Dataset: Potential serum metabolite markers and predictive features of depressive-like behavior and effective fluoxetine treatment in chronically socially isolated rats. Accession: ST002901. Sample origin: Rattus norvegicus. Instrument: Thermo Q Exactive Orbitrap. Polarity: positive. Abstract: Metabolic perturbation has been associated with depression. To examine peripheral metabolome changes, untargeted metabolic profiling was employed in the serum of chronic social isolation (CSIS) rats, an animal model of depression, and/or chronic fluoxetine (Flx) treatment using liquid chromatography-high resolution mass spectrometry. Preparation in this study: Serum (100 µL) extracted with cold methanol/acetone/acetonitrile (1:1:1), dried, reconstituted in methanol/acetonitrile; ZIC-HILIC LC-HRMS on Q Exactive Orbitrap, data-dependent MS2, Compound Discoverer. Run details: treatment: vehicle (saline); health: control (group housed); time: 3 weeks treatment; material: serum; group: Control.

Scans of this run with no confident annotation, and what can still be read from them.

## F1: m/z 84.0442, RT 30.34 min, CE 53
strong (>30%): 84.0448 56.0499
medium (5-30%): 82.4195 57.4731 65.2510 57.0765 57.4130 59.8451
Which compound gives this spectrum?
C4H6NO+; most likely C4H5NO as [M+H]+. No structure assigned. The spectrum may be mixed.

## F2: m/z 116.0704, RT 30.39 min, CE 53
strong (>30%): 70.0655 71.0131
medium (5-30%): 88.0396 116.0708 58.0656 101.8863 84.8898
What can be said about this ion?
Tentatively Proline, O=C(O)C1CCCN1 (C5H9NO2, [M+H]+). Likely class: Carboxylic acids and derivatives.
Possible structures for C5H9NO2 [M+H]+ (probability): Proline, O=C(O)C1CCCN1 0.58; other 0.42
Peak assignments: 58.0656: C3H8N+ (loss of C2H2O2); 70.0655: C4H8N+ (loss of CH2O2); 71.0131: C3H3O2+ (loss of C2H7N); 88.0396: C3H6NO2+ (loss of C2H4); 116.0708: C5H10NO2+ precursor

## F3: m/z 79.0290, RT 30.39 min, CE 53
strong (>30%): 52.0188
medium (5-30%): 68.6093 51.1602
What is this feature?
The ion is C4H3N2+. A better scan would help confirm this.
Possible structures for C4H2N2 [M+H]+ (probability): fumaronitrile, N#CC=CC#N 0.10; other 0.90
Peak assignments: 52.0188: C3H2N+ (loss of HCN)

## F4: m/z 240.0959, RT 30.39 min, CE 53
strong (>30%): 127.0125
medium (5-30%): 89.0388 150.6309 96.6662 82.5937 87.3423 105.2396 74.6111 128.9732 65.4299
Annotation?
The ion is C13H17ClNO+. The selected precursor is its M+2 isotope peak.

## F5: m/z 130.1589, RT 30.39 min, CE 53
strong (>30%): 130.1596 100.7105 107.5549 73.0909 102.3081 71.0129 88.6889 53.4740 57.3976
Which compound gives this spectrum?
Best ion formula, uncertain: C8H20N+. A better scan would help confirm this. Some main peaks are unassigned, so the spectrum may be mixed. The spectrum may be mixed.

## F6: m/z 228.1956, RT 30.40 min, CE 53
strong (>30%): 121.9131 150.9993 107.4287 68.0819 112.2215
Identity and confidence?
The ion is C13H26NO2+. Some main peaks are unassigned, so the spectrum may be mixed.

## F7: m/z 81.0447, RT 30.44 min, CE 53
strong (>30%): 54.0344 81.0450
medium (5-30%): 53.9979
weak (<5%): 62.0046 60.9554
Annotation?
C4H5N2+; most likely C4H4N2 as [M+H]+. No structure assigned.
Possible structures for C4H4N2 [M+H]+ (probability): Pyridazine, c1ccnnc1 0.29; Pyrimidine, c1cncnc1 0.08; cyclobut-3-ene-1,2-diimine, N=c1ccc1=N 0.05; Pyrazine, c1cnccn1 0.04; other 0.54
Peak assignments: 54.0344: C3H4N+ (loss of HCN); 81.0450: C4H5N2+ precursor

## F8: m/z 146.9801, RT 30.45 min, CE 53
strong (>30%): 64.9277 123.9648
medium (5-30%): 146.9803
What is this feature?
Reads as inorganic or metal-containing ion. A better scan would help confirm this.

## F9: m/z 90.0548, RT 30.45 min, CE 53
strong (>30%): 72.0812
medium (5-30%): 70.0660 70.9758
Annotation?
The ion is C3H8NO2+. Some main peaks are unassigned, so the spectrum may be mixed.

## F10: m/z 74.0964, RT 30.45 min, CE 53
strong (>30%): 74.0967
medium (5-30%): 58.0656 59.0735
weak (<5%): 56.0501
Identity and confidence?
The ion is C4H12N+. Likely class: Organonitrogen compounds.
Possible structures (probability): Tetramethylammonium, C[N+](C)(C)C as [M]+ 0.30; N,N-Dimethylethylamine, CCN(C)C as [M+H]+ 0.09; other 0.61
Peak assignments: 58.0656: C3H8N+ (loss of CH4); 74.0967: C4H12N+ precursor

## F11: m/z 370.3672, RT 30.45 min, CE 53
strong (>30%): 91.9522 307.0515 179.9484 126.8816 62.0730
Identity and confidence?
Best ion formula, uncertain: C23H48NO2+. A better scan would help confirm this. Some main peaks are unassigned, so the spectrum may be mixed.

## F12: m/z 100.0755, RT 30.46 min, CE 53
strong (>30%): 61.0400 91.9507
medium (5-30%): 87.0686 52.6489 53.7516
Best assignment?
Best ion formula, uncertain: C5H10NO+. A better scan would help confirm this. Some main peaks are unassigned, so the spectrum may be mixed.

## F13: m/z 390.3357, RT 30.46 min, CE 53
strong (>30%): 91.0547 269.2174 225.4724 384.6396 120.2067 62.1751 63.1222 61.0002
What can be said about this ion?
Best ion formula, uncertain: C25H44NO2+. Some main peaks are unassigned, so the spectrum may be mixed.

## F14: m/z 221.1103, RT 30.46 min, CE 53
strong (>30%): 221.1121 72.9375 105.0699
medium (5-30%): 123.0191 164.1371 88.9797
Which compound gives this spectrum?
The ion is C12H17N2S+. A better scan would help confirm this.

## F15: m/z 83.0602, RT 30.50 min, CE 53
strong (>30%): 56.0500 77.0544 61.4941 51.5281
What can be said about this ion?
The ion is C4H7N2+. A better scan would help confirm this. Some main peaks are unassigned, so the spectrum may be mixed.

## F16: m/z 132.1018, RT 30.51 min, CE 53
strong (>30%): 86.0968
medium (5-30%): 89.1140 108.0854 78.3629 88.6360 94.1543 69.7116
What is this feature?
C6H14NO2+; most likely C6H13NO2 as [M+H]+. No structure assigned. Some main peaks are unassigned, so the spectrum may be mixed.

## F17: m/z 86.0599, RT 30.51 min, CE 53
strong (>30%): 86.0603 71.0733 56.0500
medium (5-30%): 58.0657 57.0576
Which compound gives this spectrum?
C4H8NO+; most likely C4H7NO as [M+H]+. No structure assigned. The spectrum may be mixed.

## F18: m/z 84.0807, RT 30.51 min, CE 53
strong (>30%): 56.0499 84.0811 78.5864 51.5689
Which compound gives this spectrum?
The ion is C5H10N+. A better scan would help confirm this. The spectrum may be mixed.
Possible structures for C5H11NO [M+H-H2O]+ (probability): N-Butylformamide, CCCCNC=O 0.16; Diethylformamide, CCN(C=O)CC 0.03; other 0.81
Peak assignments: 56.0499: C3H6N+ (loss of C2H4); 84.0811: C5H10N+ precursor

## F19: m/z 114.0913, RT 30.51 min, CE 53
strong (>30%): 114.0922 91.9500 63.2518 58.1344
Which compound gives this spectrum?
Best ion formula, uncertain: C6H12NO+. A better scan would help confirm this. Some main peaks are unassigned, so the spectrum may be mixed.

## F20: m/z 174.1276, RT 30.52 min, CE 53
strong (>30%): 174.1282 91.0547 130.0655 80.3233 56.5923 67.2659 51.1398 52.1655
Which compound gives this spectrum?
The ion is C12H16N+. A better scan would help confirm this. Some main peaks are unassigned, so the spectrum may be mixed.

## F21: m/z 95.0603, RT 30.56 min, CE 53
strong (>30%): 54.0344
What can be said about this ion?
The ion is C5H7N2+.
Peak assignments: 54.0344: C3H4N+ (loss of C2H3N)

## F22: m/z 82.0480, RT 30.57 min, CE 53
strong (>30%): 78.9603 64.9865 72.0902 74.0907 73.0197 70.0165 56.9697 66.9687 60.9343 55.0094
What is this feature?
The ion is C4H5N2+. The selected precursor is its M+1 isotope peak.

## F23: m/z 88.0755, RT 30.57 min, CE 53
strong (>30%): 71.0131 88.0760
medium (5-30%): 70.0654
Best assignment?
Best ion formula, uncertain: C4H10NO+. Some main peaks are unassigned, so the spectrum may be mixed. The spectrum may be mixed.

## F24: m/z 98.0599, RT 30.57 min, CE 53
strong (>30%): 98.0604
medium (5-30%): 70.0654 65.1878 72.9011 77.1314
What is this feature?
The ion is C5H8NO+. A better scan would help confirm this.

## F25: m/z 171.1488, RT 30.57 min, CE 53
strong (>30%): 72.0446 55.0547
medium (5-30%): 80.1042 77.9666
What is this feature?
C9H19N2O+; most likely C9H18N2O as [M+H]+. No structure assigned.
Possible structures for C9H18N2O [M+H]+ (probability): 3-Cyclohexyl-1,1-dimethylurea, CN(C)C(=O)NC1CCCCC1 0.13; other 0.87
Peak assignments: 55.0547: C4H7+ (loss of C5H12N2O); 72.0446: C3H6NO+ (loss of C6H13N)
